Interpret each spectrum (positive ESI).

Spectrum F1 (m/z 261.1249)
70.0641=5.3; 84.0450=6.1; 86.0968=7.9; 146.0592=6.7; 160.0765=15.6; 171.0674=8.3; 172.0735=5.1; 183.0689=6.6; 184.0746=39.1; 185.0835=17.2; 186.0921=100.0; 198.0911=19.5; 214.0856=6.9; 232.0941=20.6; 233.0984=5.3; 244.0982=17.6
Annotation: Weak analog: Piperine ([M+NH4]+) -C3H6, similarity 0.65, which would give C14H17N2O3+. Precursor loses NH3 to 244.0982, C2H5NO2 to 186.0921. Low-mass fragments fit 86.0968 C5H12N+, 84.0450 C4H6NO+. It comes off at 37 s.

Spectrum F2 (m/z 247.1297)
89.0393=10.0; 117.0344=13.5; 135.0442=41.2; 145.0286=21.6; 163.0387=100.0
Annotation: Tentative composition C10H19N2O5+. A better scan would help confirm this. Some main peaks are unassigned, so the spectrum may be mixed. It comes off at 45 s.

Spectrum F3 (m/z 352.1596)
117.0346=4.5; 135.0432=16.7 (C8H7O2+); 145.0292=14.4 (C9H5O2+); 163.0383=100.0 (C9H7O3+); 164.0422=4.9
Annotation: Likely formula C14H22O9 ([M+NH4]+, ion C14H26NO9+). This ion alone may not settle the call. It comes off at 127 s.

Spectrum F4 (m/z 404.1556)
85.0298=6.3; 119.0499=6.5 (C8H7O+); 127.0427=4.2; 131.0860=7.5 (C10H11+); 145.1096=4.0; 147.0437=14.3 (C9H7O2+); 149.0944=4.3; 175.0389=30.2 (C10H7O3+); 191.1065=4.5 (C12H15O2+); 192.0427=6.1; 193.0459=5.1; 207.0655=100.0 (C11H11O4+); 208.0690=12.0; 209.1169=11.7 (C12H17O3+); 225.0785=11.8 (C14H11NO2+•)
Annotation: [M+NH4]+ of C17H22O10; a weak lead is Sinapic acid O-glucoside, COc1cc(C=CC(=O)O)cc(OC)c1OC1OC(CO)C(O)C(O)C1O or something close to it. It comes off at 171 s.
Structure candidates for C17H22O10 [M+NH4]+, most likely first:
  0.44 Sinapic acid O-glucoside, COc1cc(C=CC(=O)O)cc(OC)c1OC1OC(CO)C(O)C(O)C1O
  0.40 Sinapoylhexoside, COc1cc(C=CC(=O)OC2OC(CO)C(O)C(O)C2O)cc(OC)c1O
  0.16 something else

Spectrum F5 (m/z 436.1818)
73.0276=11.5 (C3H5O2+); 85.0275=6.3 (C4H5O2+); 97.0272=14.0; 115.0371=9.7; 116.0701=8.6; 125.0593=22.9 (C7H9O2+); 127.0386=6.8 (C6H7O3+); 134.0804=86.4; 136.0712=5.2; 137.0591=6.7 (C8H9O2+); 144.0630=9.6; 145.0496=11.4 (C6H9O4+); 147.0421=20.3; 153.0177=32.0 (C7H5O4+); 159.0903=6.5; 162.0762=5.3 (C6H12NO4+); 212.1636=14.5 (C12H22NO2+); 238.1447=10.1 (C13H20NO3+); 258.1707=33.8 (C13H24NO4+); 273.0753=100.0 (C15H13O5+); 274.0772=21.3; 275.0752=6.3 (C11H15O8+); 276.1813=46.2 (C13H26NO5+); 436.1841=7.1 (precursor)
Annotation: Tentative composition C18H30NO11+. This ion alone may not settle the call. It comes off at 178 s.

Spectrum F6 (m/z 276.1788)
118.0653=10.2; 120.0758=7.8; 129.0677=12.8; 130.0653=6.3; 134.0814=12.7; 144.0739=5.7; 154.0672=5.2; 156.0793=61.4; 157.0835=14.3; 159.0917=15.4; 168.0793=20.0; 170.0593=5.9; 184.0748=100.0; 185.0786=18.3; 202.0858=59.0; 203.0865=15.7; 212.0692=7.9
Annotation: Low-mass fragments fit 134.0814 C5H12NO3+, 130.0653 C9H8N+, 118.0653 C8H8N+. It comes off at 181 s.

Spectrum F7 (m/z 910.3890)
85.0287=11.4 (C4H5O2+); 97.0275=6.5 (C5H5O2+); 127.0372=12.8; 145.0493=86.0 (C6H9O4+); 146.0531=8.0; 163.0588=96.6; 164.0651=5.8; 243.0690=9.5; 285.1309=38.0; 286.1343=4.5; 289.0942=4.7; 325.1120=22.1 (C12H21O10+); 444.1611=5.9 (C30H22NO3+); 464.2108=59.2 (C20H34NO11+); 465.2168=9.2; 466.1561=18.0; 466.6620=5.1; 469.1673=100.0 (C32H23NO3+•); 470.1664=8.9 (C21H28NO11+); 485.1388=5.3 (C32H21O5+)
Annotation: Likely formula C20H30O11 ([2M+NH4]+, ion C40H64NO22+). This ion alone may not settle the call. It comes off at 186 s.

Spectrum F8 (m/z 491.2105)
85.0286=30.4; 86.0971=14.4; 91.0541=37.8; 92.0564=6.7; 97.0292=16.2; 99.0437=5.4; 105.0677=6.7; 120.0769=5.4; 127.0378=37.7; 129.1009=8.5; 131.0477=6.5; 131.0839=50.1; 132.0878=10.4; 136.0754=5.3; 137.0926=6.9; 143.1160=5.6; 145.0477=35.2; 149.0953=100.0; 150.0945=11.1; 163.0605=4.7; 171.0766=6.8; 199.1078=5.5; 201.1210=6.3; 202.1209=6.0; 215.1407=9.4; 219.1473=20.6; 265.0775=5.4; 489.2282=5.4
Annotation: Low-mass fragments fit 91.0541 C7H7+, 86.0971 C5H12N+, 85.0286 C4H5O2+. Often a marker: 91.0541 (benzyl or tropylium); isomers are possible. It comes off at 193 s.

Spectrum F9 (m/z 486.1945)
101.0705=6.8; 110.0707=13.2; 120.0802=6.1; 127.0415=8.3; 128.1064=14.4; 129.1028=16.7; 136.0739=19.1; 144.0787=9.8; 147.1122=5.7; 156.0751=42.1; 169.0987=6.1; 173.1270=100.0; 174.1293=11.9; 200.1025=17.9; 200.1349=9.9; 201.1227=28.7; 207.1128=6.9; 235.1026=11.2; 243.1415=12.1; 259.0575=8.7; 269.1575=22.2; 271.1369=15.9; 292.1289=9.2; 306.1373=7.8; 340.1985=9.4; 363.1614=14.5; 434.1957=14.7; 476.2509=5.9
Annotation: Tentative formulas, best first: C24H26F2N5O4+ (score 0.10, explains 96%). Low-mass fragments fit 147.1122 C6H15N2O2+, 129.1028 C6H13N2O+, 120.0802 C8H10N+, 110.0707 C5H8N3+, 101.0705 C4H9N2O+. It comes off at 201 s.

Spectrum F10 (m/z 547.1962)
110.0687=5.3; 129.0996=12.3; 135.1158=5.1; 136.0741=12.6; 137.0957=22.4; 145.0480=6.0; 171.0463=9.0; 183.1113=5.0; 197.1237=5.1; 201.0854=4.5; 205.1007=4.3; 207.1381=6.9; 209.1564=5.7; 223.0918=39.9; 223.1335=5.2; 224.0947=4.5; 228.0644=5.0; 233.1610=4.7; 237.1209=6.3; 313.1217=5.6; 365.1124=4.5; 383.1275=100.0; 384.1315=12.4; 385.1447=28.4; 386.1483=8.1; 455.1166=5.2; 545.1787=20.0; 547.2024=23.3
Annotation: Precursor loses C6H10O5 to 385.1447, C12H20O10 to 223.0918. It comes off at 202 s.

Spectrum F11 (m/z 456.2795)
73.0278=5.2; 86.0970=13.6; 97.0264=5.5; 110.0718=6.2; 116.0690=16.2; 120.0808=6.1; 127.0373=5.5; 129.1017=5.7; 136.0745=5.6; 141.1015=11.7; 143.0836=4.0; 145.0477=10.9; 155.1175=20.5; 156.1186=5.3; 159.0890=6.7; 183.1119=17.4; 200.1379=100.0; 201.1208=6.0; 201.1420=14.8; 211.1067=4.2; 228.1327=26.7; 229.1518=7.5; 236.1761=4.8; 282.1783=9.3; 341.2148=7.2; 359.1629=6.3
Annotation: Likely formula C21H37N5O6 ([M+H]+, ion C21H38N5O6+). It comes off at 231 s.

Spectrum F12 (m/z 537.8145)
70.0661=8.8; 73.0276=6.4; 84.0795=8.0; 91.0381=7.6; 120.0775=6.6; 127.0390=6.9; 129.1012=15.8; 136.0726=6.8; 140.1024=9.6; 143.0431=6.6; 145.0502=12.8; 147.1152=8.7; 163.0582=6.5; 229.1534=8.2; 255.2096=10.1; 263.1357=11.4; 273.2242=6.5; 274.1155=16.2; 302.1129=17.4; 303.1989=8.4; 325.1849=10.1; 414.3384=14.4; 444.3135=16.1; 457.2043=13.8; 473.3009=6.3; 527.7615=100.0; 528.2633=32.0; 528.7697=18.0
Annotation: Low-mass fragments fit 127.0390 C6H7O3+, 91.0381 C3H7O3+, 73.0276 C3H5O2+. It comes off at 256 s.

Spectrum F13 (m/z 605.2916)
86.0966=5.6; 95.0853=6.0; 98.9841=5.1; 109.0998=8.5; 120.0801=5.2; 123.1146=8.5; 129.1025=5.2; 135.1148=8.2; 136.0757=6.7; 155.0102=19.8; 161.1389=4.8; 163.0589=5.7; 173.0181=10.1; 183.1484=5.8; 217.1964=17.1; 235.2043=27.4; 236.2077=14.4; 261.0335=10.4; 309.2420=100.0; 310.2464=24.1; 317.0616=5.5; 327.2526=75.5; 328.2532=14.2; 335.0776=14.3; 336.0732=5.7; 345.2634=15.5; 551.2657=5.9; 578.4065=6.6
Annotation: Low-mass fragments fit 136.0757 C8H10NO+, 129.1025 C6H13N2O+, 120.0801 C8H10N+, 95.0853 C7H11+, 86.0966 C5H12N+. It comes off at 267 s.

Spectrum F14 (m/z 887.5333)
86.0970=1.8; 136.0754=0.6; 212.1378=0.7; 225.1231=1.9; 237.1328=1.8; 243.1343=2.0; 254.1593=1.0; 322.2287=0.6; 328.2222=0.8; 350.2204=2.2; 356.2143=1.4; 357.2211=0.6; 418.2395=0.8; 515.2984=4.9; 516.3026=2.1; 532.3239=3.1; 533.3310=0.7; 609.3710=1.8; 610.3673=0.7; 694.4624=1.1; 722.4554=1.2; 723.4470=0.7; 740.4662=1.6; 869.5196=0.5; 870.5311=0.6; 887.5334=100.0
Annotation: Precursor loses H2O to 869.5196. Low-mass fragments fit 86.0970 C5H12N+. Often a marker: 86.0970 (leucine or isoleucine immonium); isomers are possible. It comes off at 297 s.

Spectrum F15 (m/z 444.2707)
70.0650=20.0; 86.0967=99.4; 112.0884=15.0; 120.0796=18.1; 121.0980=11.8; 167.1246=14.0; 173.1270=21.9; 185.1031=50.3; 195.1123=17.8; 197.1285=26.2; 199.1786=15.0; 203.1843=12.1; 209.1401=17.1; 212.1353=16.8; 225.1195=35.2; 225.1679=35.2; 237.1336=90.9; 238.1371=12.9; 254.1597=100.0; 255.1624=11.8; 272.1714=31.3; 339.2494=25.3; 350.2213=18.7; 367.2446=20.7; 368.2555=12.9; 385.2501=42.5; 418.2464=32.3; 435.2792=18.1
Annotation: Low-mass fragments fit 86.0967 C5H12N+, 70.0650 C4H8N+. Often a marker: 86.0967 (leucine or isoleucine immonium), 70.0650 (proline immonium); isomers are possible. It comes off at 297 s.

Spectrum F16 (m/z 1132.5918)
136.0747=12.3 (C8H10NO+); 145.0471=7.9; 297.1062=12.9; 297.1913=14.9 (C13H29O7+); 368.2289=19.4 (C16H34NO8+); 425.3721=8.0; 488.1895=10.4 (C25H30NO9+); 499.2590=8.4; 774.3258=8.4 (C28H56NO23+); 1132.5941=100.0 (precursor)
Annotation: [M+CH3CN+H]+ of C53H86O23; a weak lead is CC1(C)CC2C3=CCC4C5(C)CCC(OC6OC(C(=O)O)C(O)C(O)C6OC6OC(CO)C(O)C(O)C6OC6OC(CO)C(O)C(O)C6O)C(C)(CO)C5CCC4(C)C3(C)CCC2(C)CC1OC1OCC(O)C(O)C1O or something close to it. This ion alone may not settle the call. It comes off at 298 s.

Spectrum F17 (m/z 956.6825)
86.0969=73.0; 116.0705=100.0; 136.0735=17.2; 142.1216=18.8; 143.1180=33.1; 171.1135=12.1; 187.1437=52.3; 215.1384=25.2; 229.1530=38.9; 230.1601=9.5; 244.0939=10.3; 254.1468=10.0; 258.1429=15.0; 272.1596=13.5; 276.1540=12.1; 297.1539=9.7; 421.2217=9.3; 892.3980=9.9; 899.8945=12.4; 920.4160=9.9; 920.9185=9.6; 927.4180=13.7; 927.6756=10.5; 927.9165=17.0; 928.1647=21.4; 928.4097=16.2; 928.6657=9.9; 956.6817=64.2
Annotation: Low-mass fragments fit 143.1180 C7H15N2O+, 116.0705 C5H10NO2+, 86.0969 C5H12N+. Often a marker: 86.0969 (leucine or isoleucine immonium); isomers are possible. It comes off at 316 s.

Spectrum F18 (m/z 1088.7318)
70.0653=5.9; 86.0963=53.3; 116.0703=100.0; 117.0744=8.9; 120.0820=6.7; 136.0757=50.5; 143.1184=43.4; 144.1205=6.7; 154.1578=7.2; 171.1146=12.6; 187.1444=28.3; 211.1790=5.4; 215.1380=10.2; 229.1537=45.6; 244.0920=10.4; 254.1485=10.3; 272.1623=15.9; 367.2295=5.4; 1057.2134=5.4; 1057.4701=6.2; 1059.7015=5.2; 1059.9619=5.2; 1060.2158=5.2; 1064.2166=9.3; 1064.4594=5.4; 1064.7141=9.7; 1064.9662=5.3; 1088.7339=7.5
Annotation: Low-mass fragments fit 143.1184 C7H15N2O+, 136.0757 C8H10NO+, 116.0703 C5H10NO2+, 86.0963 C5H12N+, 70.0653 C4H8N+. Often a marker: 136.0757 (tyrosine immonium), 86.0963 (leucine or isoleucine immonium); isomers are possible. It comes off at 323 s.

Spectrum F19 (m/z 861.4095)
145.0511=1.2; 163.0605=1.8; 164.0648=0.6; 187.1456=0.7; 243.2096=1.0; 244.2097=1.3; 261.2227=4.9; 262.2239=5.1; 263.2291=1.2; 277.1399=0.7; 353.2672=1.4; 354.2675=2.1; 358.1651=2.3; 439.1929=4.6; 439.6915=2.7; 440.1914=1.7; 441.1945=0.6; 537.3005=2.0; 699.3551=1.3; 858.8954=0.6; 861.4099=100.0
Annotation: Precursor loses C6H10O5 to 699.3551, C12H20O10 to 537.3005. It comes off at 371 s.

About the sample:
Source given for the study: food metagenome
Instrument: maXis
Preparation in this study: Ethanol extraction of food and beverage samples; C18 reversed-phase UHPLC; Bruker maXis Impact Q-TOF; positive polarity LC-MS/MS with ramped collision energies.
Extract: ethanol
Method: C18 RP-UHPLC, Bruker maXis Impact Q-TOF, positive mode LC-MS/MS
Material: food and beverage
Data set: Global Foodomics dataset 3500
